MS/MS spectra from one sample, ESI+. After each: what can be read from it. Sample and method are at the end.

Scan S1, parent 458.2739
71.0490 : 221 (C4H7O+); 81.0696 : 43 (C6H9+); 85.0282 : 225 (C4H5O2+); 109.0281 : 48 (C6H5O2+); 109.1008 : 99 (C8H13+); 121.1006 : 55; 123.1166 : 63 (C9H15+); 127.1114 : 105 (C8H15O+); 129.0542 : 100 (C6H9O3+); 131.0489 : 74 (C9H7O+); 137.0594 : 999 (C8H9O2+); 149.0956 : 63 (C10H13O+); 153.0541 : 74 (C8H9O3+); 153.1269 : 106 (C10H17O+); 155.0331 : 45 (C7H7O4+); 161.0594 : 83 (C10H9O2+); 163.0736 : 46; 169.0490 : 47 (C8H9O4+); 173.0955 : 99 (C12H13O+); 175.0750 : 80 (C11H11O2+); 177.0902 : 105 (C11H13O2+); 182.0805 : 50 (C9H12NO3+); 189.0905 : 82 (C12H13O2+); 191.1060 : 272 (C12H15O2+); 203.0695 : 120 (C12H11O3+); 203.1062 : 54 (C13H15O2+); 219.1009 : 127 (C13H15O3+); 259.1685 : 216; 277.1789 : 344 (C17H25O3+); 293.0490 : 82; 413.1420 : 152
Assignment: Best ion formula, uncertain: C23H40NO8+. Eluted at 3.6 min.

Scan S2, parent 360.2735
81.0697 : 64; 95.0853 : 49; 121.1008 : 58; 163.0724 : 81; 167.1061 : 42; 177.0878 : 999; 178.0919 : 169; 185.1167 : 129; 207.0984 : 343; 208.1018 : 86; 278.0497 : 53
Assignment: Fragments with one fitting formula: 81.0697 C6H9+. Eluted at 4.3 min.

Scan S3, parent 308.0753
69.0334 : 53 (C4H5O+); 69.0698 : 46 (C5H9+); 81.0333 : 85 (C5H5O+); 81.0697 : 68 (C6H9+); 99.0438 : 145 (C5H7O2+); 108.0441 : 125 (C6H6NO+); 109.0281 : 999 (C6H5O2+); 121.1008 : 55; 125.0957 : 177; 127.0386 : 275 (C6H7O3+); 137.0230 : 495 (C7H5O3+); 139.0387 : 91 (C7H7O3+); 153.0542 : 127 (C8H9O3+); 154.0488 : 48 (C7H8NO3+); 159.0647 : 638; 171.0647 : 151 (C8H11O4+); 205.0854 : 58 (C12H13O3+); 236.1720 : 197; 254.1824 : 58; 289.1996 : 119; 291.1945 : 45
Assignment: Best ion formula, uncertain: C14H14NO7+. Eluted at 3.8 min.

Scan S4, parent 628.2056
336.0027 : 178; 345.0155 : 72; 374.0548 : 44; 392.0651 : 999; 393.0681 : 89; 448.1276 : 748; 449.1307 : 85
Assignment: No confident match or formula. Eluted at 4.4 min.

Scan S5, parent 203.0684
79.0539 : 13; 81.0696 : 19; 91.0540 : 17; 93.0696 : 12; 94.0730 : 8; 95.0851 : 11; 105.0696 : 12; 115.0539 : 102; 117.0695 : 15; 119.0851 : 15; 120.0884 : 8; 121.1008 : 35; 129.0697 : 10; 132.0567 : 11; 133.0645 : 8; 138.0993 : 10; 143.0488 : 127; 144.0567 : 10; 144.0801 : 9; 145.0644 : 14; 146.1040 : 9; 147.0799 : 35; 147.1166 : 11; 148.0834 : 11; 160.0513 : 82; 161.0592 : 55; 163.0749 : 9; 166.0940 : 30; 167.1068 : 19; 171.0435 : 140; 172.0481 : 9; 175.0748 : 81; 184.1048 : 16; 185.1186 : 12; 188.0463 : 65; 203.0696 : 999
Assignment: Precursor loses CO to 175.0748, CH4O to 171.0435, C2H2O to 161.0592, C2H4O2 to 143.0488. Fragments with one fitting formula: 129.0697 C10H9+, 119.0851 C9H11+, 117.0695 C9H9+, 115.0539 C9H7+, 105.0696 C8H9+, 95.0851 C7H11+, 93.0696 C7H9+, 91.0540 C7H7+, 81.0696 C6H9+, 79.0539 C6H7+. Eluted at 4.4 min.

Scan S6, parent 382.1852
67.0542 : 329 (C5H7+); 71.0490 : 479 (C4H7O+); 81.0333 : 304 (C5H5O+); 81.0697 : 792 (C6H9+); 93.0697 : 565 (C7H9+); 95.0853 : 916 (C7H11+); 97.0645 : 296 (C6H9O+); 105.0697 : 362 (C8H9+); 107.0853 : 581 (C8H11+); 109.1010 : 564 (C8H13+); 111.0801 : 483 (C7H11O+); 119.0853 : 437 (C9H11+); 121.1009 : 872; 123.0801 : 297 (C8H11O+); 125.0957 : 300 (C8H13O+); 127.1114 : 999 (C8H15O+); 133.1009 : 711 (C10H13+); 135.1165 : 292 (C10H15+); 139.0751 : 473 (C8H11O2+); 141.0543 : 476 (C7H9O3+); 145.1007 : 528 (C11H13+); 147.1166 : 454 (C11H15+); 155.1062 : 535 (C9H15O2+); 157.1006 : 410 (C12H13+); 159.1163 : 399 (C12H15+); 167.1062 : 430 (C10H15O2+); 171.1162 : 308 (C13H15+); 175.1113 : 461 (C12H15O+); 179.0332 : 346 (C9H7O4+); 183.1010 : 711 (C10H15O3+); 197.0440 : 290 (C9H9O5+); 199.1113 : 345 (C14H15O+); 259.1686 : 340 (C17H23O2+); 277.1786 : 555 (C17H25O3+); 363.2285 : 472; 365.2460 : 653
Assignment: Best ion formula, uncertain: C19H28NO7+. Eluted at 4.6 min.

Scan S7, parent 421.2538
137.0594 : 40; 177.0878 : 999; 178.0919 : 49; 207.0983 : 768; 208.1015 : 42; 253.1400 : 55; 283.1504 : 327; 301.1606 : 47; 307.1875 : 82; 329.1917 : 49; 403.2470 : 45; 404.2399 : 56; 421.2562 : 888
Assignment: Tentative formulas, best first: C22H38NaO6+ 0.08. Eluted at 4.5 min.

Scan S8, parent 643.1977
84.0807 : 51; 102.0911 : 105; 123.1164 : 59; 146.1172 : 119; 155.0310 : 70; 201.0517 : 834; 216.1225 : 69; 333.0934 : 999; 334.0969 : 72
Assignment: Fragments with one fitting formula: 146.1172 C7H16NO2+, 123.1164 C9H15+, 102.0911 C5H12NO+, 84.0807 C5H10N+. Eluted at 3.1 min.

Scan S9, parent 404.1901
109.0281 : 121 (C6H5O2+); 141.0542 : 50 (C7H9O3+); 165.0905 : 189 (C10H13O2+); 183.1011 : 999 (C10H15O3+); 184.1044 : 70
Assignment: Best ion formula, uncertain: C18H30NO9+. Eluted at 3.6 min.

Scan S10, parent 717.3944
72.0806 : 80 (C4H10N+); 82.0649 : 203 (C5H8N+); 111.0915 : 52 (C6H11N2+); 130.0648 : 68 (C9H8N+); 136.0389 : 69 (C7H6NO2+); 142.1587 : 189 (C9H20N+); 154.0494 : 154 (C7H8NO3+); 158.0596 : 107 (C10H8NO+); 170.0595 : 999 (C11H8NO+); 171.0630 : 53; 184.1115 : 65 (C13H14N+); 185.0704 : 103 (C11H9N2O+); 237.1017 : 70 (C15H13N2O+); 239.1171 : 67 (C15H15N2O+); 240.1488 : 54 (C15H18N3+); 251.1172 : 159 (C16H15N2O+); 267.1125 : 69 (C16H15N2O2+); 268.1437 : 186 (C16H18N3O+); 279.1120 : 55 (C17H15N2O2+); 296.1383 : 486 (C17H18N3O2+); 297.1419 : 49; 338.1851 : 68 (C20H24N3O2+); 350.1852 : 121 (C21H24N3O2+); 367.2125 : 124 (C21H27N4O2+); 395.2063 : 183; 437.2896 : 68; 465.2839 : 94; 536.3592 : 63; 564.3524 : 334 (C32H46N5O4+); 565.3553 : 64; 717.3939 : 440 (C39H53N6O7+ (precursor))
Assignment: Best ion formula, uncertain: C39H53N6O7+. Eluted at 5.7 min.

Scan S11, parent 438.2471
71.0490 : 639 (C4H7O+); 81.0697 : 218 (C6H9+); 85.0282 : 690 (C4H5O2+); 93.0696 : 166 (C7H9+); 95.0854 : 279 (C7H11+); 99.0803 : 102 (C6H11O+); 107.0852 : 156 (C8H11+); 109.1009 : 189 (C8H13+); 119.0853 : 117 (C9H11+); 121.1008 : 204; 123.1164 : 161 (C9H15+); 129.0543 : 233 (C6H9O3+); 137.0594 : 999 (C8H9O2+); 145.1008 : 99 (C11H13+); 153.0542 : 101 (C8H9O3+); 161.0593 : 272 (C10H9O2+); 163.0737 : 100; 173.0954 : 105 (C12H13O+); 175.0747 : 118 (C11H11O2+); 177.0895 : 164; 187.1113 : 120 (C13H15O+); 189.0904 : 161 (C12H13O2+); 201.0906 : 448 (C13H13O2+); 203.0698 : 549 (C12H11O3+); 213.1269 : 123 (C15H17O+); 217.1217 : 681 (C14H17O2+); 229.0858 : 191 (C14H13O3+); 229.1214 : 167 (C15H17O2+); 231.1373 : 550 (C15H19O2+); 232.1408 : 110; 256.0805 : 111 (C11H14NO6+); 257.1529 : 879 (C17H21O2+); 258.1567 : 112; 281.1533 : 143; 299.1627 : 146; 419.2436 : 203
Assignment: Best ion formula, uncertain: C23H36NO7+. Eluted at 4.3 min.

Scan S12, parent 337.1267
81.0333 : 306 (C5H5O+); 109.0281 : 292 (C6H5O2+); 121.1008 : 90; 137.0230 : 115 (C7H5O3+); 137.0957 : 44 (C9H13O+); 155.0334 : 85 (C7H7O4+); 165.0905 : 353 (C10H13O2+); 167.1062 : 151 (C10H15O2+); 183.1011 : 999 (C10H15O3+); 184.1044 : 64; 212.9713 : 57; 226.9505 : 88; 240.9660 : 239; 321.1321 : 51
Assignment: Ion C17H21O7+, likely [M+H]+ of C17H20O7; structure open. A better scan would help confirm this. Eluted at 4.5 min.

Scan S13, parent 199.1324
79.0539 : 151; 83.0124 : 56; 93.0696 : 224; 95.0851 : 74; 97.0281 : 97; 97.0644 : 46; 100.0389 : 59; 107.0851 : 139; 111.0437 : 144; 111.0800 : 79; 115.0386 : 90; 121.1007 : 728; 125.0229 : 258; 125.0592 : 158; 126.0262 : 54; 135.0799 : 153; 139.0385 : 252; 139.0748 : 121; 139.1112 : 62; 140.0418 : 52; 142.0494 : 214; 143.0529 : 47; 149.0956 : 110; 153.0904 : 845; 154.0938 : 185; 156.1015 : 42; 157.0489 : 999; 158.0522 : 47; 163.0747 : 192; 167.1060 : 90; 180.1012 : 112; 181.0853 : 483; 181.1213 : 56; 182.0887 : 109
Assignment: Ion C11H19O3+, likely [M+H]+ of C11H18O3; structure open. Eluted at 4.8 min.

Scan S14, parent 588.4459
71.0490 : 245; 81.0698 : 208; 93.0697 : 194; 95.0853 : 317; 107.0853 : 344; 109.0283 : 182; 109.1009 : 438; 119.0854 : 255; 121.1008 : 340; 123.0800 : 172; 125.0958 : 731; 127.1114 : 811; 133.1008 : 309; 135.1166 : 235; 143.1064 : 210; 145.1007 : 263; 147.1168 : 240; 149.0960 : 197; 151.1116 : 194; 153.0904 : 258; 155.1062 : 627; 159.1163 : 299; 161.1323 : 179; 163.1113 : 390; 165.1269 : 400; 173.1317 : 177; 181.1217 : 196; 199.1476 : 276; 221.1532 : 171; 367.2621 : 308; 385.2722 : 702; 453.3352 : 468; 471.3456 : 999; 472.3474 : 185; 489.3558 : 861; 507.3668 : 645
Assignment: Tentative formulas, best first: C32H62NO8+ 0.50. Assuming C32H62NO8+: assigned ions: 507.3668 C30H51O6+, 489.3558 C30H49O5+, 471.3456 C30H47O4+, 221.1532 C14H21O2+, 199.1476 C15H19+, 181.1217 C11H17O2+, 173.1317 C13H17+, 165.1269 C11H17O+, 163.1113 C11H15O+, 161.1323 C12H17+, 159.1163 C12H15+, 155.1062 C9H15O2+, 153.0904 C9H13O2+, 151.1116 C10H15O+, 149.0960 C10H13O+, 147.1168 C11H15+, 145.1007 C11H13+, 143.1064 C8H15O2+, 135.1166 C10H15+, 133.1008 C10H13+, 127.1114 C8H15O+, 125.0958 C8H13O+, 123.0800 C8H11O+, 119.0854 C9H11+, 109.1009 C8H13+, 109.0283 C6H5O2+, 107.0853 C8H11+, 95.0853 C7H11+, 93.0697 C7H9+, 81.0698 C6H9+, 71.0490 C4H7O+. Eluted at 5.3 min.

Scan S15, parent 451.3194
69.0698 : 309 (C5H9+); 71.0490 : 445 (C4H7O+); 81.0697 : 390 (C6H9+); 93.0696 : 222 (C7H9+); 95.0853 : 411 (C7H11+); 99.0437 : 211 (C5H7O2+); 99.0802 : 212 (C6H11O+); 107.0853 : 339 (C8H11+); 109.1009 : 920 (C8H13+); 119.0853 : 239 (C9H11+); 121.1008 : 403; 123.1165 : 330 (C9H15+); 127.1114 : 880 (C8H15O+); 141.1271 : 356 (C9H17O+); 157.1008 : 338 (C12H13+); 169.1006 : 271 (C13H13+); 183.1161 : 289 (C14H15+); 185.1321 : 231 (C14H17+); 197.1318 : 247 (C15H17+); 209.1317 : 211 (C16H17+); 223.1113 : 269 (C16H15O+); 223.1469 : 282 (C17H19+); 225.1274 : 208 (C16H17O+); 245.1530 : 303 (C16H21O2+); 259.1686 : 683 (C17H23O2+); 265.1589 : 274 (C19H21O+); 267.1721 : 230; 283.1684 : 627 (C19H23O2+); 307.2046 : 206 (C22H27O+); 325.2150 : 355 (C22H29O2+); 365.2457 : 367 (C25H33O2+ (loss of C5H10O)); 391.2614 : 391 (C27H35O2+ (loss of C3H8O)); 419.2029 : 928; 433.2186 : 226; 433.3091 : 834 (C30H41O2+ (loss of H2O)); 451.3172 : 999 (C30H43O3+ (precursor))
Assignment: Composition C30H43O3+; not identified further. Eluted at 4.2 min.

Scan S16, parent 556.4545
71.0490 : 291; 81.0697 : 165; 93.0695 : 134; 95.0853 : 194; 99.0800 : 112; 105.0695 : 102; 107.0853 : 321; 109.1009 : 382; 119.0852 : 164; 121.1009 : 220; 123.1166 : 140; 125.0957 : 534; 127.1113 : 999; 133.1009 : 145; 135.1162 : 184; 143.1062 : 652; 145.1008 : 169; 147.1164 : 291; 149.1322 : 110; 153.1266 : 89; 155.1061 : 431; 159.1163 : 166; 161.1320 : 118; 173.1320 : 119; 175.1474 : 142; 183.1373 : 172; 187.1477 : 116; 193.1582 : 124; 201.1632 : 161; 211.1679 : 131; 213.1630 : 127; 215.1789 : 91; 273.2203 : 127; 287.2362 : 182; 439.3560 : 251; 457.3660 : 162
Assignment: Tentative formulas, best first: C32H62NO6+ 0.89. If right, neutral C32H58O6, [M+NH4]+. Assuming C32H62NO6+: fragments: 457.3660 C30H49O3+, 439.3560 C30H47O2+, 287.2362 C20H31O+, 273.2203 C19H29O+, 215.1789 C16H23+, 213.1630 C16H21+, 211.1679 C13H23O2+, 201.1632 C15H21+, 193.1582 C13H21O+, 187.1477 C14H19+, 183.1373 C11H19O2+, 175.1474 C13H19+, 173.1320 C13H17+, 161.1320 C12H17+, 159.1163 C12H15+, 155.1061 C9H15O2+, 153.1266 C10H17O+, 149.1322 C11H17+, 147.1164 C11H15+, 145.1008 C11H13+, 143.1062 C8H15O2+, 135.1162 C10H15+, 133.1009 C10H13+, 127.1113 C8H15O+, 125.0957 C8H13O+, 123.1166 C9H15+, 119.0852 C9H11+, 109.1009 C8H13+, 107.0853 C8H11+, 105.0695 C8H9+, 99.0800 C6H11O+, 95.0853 C7H11+, 93.0695 C7H9+, 81.0697 C6H9+, 71.0490 C4H7O+. Eluted at 5.6 min.

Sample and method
Organism or sample type: Alternaria
Acquired on: Q Exactive
Extract: ethyl acetate
Material: fungal culture extract
Method: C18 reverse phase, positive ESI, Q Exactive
Time: 3 weeks
Project: Chemical and Genetic Fungal Diversity
